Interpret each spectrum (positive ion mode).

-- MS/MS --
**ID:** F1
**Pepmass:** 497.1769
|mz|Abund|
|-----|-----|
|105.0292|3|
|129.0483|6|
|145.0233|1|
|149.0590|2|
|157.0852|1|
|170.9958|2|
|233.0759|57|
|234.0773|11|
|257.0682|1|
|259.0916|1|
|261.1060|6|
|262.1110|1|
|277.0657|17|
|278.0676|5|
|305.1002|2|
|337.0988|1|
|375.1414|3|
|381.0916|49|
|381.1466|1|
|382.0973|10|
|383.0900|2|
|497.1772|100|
Ion formula probably C25H30NaO9+. A better scan would help confirm this. Observed at 6.0 min.

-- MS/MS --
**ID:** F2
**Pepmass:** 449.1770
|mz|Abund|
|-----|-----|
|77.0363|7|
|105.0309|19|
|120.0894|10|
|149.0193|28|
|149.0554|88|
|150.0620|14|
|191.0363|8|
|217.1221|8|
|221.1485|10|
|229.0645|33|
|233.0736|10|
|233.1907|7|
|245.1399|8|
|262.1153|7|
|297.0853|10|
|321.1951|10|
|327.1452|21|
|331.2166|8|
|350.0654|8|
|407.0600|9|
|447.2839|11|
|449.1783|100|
Ion formula probably C21H30NaO9+. A better scan would help confirm this. Observed at 5.4 min.

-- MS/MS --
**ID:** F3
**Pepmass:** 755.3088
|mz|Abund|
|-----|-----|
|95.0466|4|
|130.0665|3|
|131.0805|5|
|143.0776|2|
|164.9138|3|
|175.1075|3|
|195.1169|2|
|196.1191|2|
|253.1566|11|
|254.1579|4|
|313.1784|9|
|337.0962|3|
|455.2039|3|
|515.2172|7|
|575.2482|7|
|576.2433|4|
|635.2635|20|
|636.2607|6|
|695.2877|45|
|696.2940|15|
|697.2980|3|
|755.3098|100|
Ion formula probably C34H52NaO17+. Confidence 0.67. Observed at 5.7 min.
Peak assignments: 755.3098 C34H52NaO17+ precursor; 695.2877 C32H48NaO15+ loss of C2H4O2; 635.2635 C30H44NaO13+; 575.2482 C21H44NaO16+; 455.2039 C24H32NaO7+; 313.1784 C20H25O3+; 253.1566 C16H22NaO+; 195.1169 C15H15+; 95.0466 C4H8NaO+

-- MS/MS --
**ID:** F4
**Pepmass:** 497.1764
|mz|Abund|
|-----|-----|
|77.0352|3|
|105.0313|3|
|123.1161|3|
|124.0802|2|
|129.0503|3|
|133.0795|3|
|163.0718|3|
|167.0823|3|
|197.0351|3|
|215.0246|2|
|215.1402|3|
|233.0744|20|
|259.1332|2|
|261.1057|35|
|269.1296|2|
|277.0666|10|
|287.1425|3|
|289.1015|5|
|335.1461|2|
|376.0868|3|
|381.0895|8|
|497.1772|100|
Ion formula probably C25H30NaO9+. A better scan would help confirm this. Observed at 5.8 min.

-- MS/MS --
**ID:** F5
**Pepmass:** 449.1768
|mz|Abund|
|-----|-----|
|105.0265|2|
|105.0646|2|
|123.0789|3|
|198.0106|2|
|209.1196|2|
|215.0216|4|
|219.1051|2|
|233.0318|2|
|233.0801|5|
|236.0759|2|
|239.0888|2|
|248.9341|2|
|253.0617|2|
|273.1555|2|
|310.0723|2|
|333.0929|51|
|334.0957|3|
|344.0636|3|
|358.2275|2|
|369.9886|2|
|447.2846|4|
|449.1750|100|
Ion formula probably C21H30NaO9+. A better scan would help confirm this. Confidence 0.82. Observed at 5.3 min.
Peak assignments: 449.1750 C21H30NaO9+ precursor; 333.0929 C15H18NaO7+; 239.0888 C10H16NaO5+; 233.0801 C13H13O4+

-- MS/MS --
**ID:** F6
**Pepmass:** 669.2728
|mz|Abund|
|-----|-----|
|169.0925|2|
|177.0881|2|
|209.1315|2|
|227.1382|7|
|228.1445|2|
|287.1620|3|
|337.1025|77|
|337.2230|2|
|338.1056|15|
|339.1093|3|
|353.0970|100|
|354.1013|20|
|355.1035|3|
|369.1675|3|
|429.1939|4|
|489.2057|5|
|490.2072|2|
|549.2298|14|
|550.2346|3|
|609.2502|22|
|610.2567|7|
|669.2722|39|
Ion formula probably C30H46NaO15+. Confidence 0.69. Observed at 5.6 min.
Peak assignments: 669.2722 C30H46NaO15+ precursor; 609.2502 C28H42NaO13+ loss of C2H4O2; 489.2057 C24H34NaO9+; 429.1939 C17H33O12+

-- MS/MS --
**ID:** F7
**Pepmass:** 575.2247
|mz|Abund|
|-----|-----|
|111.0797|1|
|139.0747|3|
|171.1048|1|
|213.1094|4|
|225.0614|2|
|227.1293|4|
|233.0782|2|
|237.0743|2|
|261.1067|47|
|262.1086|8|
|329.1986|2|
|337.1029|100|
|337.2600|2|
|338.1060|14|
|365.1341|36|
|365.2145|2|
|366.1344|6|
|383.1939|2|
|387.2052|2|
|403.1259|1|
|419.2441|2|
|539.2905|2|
Ion C31H36NaO9+, likely [M+Na]+ of C31H36O9; structure open. Confidence 0.77. Observed at 5.8 min.
Peak assignments: 365.1341 C20H22NaO5+; 337.1029 C18H18NaO5+

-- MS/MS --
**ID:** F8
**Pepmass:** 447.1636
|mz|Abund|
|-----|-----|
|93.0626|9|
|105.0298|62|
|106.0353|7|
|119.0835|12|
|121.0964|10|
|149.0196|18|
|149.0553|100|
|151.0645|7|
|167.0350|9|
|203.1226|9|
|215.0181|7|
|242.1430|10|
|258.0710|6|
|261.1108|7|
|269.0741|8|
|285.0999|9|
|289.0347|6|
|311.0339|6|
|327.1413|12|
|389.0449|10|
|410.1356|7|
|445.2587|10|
Ion formula C23H27O9+; adduct and structure open. Another ion of the same compound would help confirm this. Much of the strong signal is not assigned to this ion. Observed at 5.4 min.

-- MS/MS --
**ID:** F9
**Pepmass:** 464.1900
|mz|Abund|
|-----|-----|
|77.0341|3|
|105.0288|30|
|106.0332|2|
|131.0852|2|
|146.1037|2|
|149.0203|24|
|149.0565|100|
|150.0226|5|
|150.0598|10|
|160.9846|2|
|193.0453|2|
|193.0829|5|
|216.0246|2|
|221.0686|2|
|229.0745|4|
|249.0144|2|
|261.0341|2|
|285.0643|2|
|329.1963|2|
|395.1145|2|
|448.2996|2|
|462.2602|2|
Ion formula C23H30NO9+; adduct and structure open. A better scan would help confirm this. Much of the strong signal is not assigned to this ion. Observed at 5.4 min.

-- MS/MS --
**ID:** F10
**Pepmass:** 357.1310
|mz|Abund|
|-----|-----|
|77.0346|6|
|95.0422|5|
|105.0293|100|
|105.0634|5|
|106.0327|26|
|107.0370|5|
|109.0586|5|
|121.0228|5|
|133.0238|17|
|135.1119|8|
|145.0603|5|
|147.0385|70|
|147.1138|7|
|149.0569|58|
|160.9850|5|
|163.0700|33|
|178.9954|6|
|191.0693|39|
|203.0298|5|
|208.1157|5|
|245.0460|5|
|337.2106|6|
Ion C20H21O6+, likely [M+H]+ of C20H20O6; structure open. Much of the strong signal is not assigned to this ion. Observed at 6.0 min.

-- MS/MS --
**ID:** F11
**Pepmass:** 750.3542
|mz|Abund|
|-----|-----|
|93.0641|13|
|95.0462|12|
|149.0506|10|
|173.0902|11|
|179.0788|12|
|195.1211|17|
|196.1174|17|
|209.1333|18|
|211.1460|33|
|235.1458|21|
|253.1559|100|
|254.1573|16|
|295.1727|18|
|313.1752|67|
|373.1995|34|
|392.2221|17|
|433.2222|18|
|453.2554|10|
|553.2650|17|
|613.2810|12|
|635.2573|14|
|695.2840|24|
Ion formula probably C34H56NO17+. Another ion of the same compound would help confirm this. Observed at 5.7 min.

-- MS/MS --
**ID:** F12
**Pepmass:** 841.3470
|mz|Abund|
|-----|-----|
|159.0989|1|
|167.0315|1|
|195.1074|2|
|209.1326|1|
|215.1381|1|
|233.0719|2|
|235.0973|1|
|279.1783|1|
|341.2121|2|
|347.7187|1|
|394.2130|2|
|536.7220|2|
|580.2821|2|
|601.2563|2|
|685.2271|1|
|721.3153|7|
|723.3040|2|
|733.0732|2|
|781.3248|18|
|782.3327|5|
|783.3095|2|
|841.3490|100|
Ion formula probably C38H58NaO19+. A better scan would help confirm this. Confidence 0.82. Observed at 5.9 min.
Peak assignments: 841.3490 C38H58NaO19+ precursor; 685.2271 C29H42NaO17+; 601.2563 C21H45O19+; 580.2821 C28H45NaO11+•; 279.1783 C13H27O6+; 209.1326 C16H17+; 167.0315 C6H8NaO4+

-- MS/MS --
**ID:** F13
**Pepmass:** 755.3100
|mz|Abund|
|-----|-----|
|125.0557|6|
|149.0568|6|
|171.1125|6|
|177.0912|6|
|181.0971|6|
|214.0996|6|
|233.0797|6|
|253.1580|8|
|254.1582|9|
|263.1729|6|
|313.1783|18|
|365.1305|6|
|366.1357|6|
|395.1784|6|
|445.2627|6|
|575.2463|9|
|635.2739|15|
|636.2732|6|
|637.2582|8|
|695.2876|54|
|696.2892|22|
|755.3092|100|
Ion formula probably C34H52NaO17+. A better scan would help confirm this. Confidence 0.81. Observed at 5.7 min.
Peak assignments: 755.3092 C34H52NaO17+ precursor; 695.2876 C32H48NaO15+ loss of C2H4O2; 575.2463 C28H40NaO11+; 445.2627 C19H41O11+; 395.1784 C31H23+; 313.1783 C20H25O3+; 253.1580 C18H21O+; 233.0797 C13H13O4+; 177.0912 C11H13O2+; 149.0568 C7H10NaO2+

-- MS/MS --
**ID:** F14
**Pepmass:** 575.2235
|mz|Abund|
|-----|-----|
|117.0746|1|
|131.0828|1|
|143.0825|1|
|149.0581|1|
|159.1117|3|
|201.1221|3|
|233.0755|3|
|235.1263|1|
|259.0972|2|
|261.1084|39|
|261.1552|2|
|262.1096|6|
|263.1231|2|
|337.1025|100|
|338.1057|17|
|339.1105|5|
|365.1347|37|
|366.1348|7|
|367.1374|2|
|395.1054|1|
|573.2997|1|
Ion C31H36NaO9+, likely [M+Na]+ of C31H36O9; structure open. Confidence 0.79. Observed at 5.2 min.
Peak assignments: 365.1347 C20H22NaO5+; 337.1025 C18H18NaO5+; 261.1084 C13H18NaO4+

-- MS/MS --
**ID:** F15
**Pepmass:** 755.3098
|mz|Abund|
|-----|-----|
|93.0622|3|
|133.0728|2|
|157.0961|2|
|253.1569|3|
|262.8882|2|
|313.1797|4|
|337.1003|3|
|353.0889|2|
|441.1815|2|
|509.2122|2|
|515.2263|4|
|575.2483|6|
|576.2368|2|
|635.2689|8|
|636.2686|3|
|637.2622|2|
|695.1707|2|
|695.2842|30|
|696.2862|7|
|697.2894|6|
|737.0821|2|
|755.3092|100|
Ion formula probably C34H52NaO17+. A better scan would help confirm this. Confidence 0.85. Observed at 5.7 min.
Peak assignments: 755.3092 C34H52NaO17+ precursor; 695.2842 C32H48NaO15+ loss of C2H4O2; 575.2483 C21H44NaO16+; 515.2263 C26H36NaO9+; 313.1797 C20H25O3+; 253.1569 C18H21O+

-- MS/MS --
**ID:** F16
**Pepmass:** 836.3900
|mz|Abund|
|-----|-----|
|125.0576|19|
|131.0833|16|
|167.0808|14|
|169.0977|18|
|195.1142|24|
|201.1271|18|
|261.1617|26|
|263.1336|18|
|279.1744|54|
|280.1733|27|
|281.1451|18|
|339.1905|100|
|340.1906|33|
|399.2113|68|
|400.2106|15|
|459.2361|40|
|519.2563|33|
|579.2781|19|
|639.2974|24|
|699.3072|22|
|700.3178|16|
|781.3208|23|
Ion formula probably C38H62NO19+. Another ion of the same compound would help confirm this. Confidence 0.75. Observed at 5.9 min.
Peak assignments: 700.3178 C33H50NO15+; 699.3072 C30H51O18+; 639.2974 C32H47O13+; 579.2781 C30H43O11+; 519.2563 C28H39O9+; 459.2361 C26H35O7+; 400.2106 C23H30NO5+; 399.2113 C31H27+; 340.1906 C21H26NO3+; 280.1733 C12H26NO6+; 279.1744 C20H23O+; 261.1617 C20H21+; 201.1271 C14H17O+

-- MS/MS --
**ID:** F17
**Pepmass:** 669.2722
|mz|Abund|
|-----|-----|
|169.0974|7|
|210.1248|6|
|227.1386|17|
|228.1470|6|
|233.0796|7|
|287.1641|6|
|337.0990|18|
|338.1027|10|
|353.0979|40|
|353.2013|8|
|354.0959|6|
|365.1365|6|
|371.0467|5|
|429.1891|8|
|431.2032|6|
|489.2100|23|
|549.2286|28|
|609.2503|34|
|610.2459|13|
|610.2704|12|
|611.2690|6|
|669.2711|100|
Mass differences fit C2H4O2 to 609.2503, C6H12O6 to 489.2100. No formula scored well. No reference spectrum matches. Observed at 5.5 min.

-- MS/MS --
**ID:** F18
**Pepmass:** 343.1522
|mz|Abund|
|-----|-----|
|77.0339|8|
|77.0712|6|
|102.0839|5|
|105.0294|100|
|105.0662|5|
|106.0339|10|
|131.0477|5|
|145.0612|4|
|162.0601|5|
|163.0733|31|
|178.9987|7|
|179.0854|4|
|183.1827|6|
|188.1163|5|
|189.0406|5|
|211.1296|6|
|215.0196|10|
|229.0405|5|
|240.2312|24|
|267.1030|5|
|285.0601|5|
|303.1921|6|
Ion formula C20H23O5+; adduct and structure open. Much of the strong signal is not assigned to this ion. Observed at 5.4 min.

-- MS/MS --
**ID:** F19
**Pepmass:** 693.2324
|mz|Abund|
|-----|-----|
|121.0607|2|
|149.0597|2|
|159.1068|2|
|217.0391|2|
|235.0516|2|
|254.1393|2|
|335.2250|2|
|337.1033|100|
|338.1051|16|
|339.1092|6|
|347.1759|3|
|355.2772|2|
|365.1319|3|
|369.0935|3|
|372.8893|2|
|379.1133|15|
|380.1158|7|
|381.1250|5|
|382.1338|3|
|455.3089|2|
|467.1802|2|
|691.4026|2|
Ion formula probably C31H42NaO16+. A better scan would help confirm this. Confidence 0.82. Observed at 6.0 min.
Peak assignments: 379.1133 C20H20NaO6+; 337.1033 C18H18NaO5+

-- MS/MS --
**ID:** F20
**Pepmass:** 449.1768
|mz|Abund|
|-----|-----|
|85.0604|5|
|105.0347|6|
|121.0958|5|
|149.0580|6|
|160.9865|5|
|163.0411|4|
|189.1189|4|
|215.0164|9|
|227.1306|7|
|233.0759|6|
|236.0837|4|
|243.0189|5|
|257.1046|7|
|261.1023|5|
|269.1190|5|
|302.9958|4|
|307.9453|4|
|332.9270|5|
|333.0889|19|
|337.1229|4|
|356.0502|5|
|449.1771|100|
Ion formula probably C21H30NaO9+. A better scan would help confirm this. Observed at 5.3 min.

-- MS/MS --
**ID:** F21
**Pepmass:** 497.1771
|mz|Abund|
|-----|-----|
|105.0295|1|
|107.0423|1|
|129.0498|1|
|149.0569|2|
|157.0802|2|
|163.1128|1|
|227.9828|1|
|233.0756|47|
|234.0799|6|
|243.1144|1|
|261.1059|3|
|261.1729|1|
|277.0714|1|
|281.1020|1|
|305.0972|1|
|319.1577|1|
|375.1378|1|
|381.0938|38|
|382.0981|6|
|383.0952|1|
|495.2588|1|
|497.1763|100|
Ion formula probably C25H30NaO9+. A better scan would help confirm this. Observed at 5.9 min.

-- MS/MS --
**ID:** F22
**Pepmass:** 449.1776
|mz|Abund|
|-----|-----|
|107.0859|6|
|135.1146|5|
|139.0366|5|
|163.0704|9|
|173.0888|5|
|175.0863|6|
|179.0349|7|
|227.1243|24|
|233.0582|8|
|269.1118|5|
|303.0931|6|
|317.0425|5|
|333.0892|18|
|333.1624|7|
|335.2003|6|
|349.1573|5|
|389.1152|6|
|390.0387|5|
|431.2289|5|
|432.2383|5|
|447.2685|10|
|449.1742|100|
Ion formula probably C21H30NaO9+. A better scan would help confirm this. Observed at 5.2 min.

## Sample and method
Sample origin: Homo sapiens
Acquired on: maXis
Study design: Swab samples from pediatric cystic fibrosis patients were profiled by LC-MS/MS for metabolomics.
Method: maXis LC-MS/MS
Clinical group: pediatric cystic fibrosis
Title: Pediatric CF samples
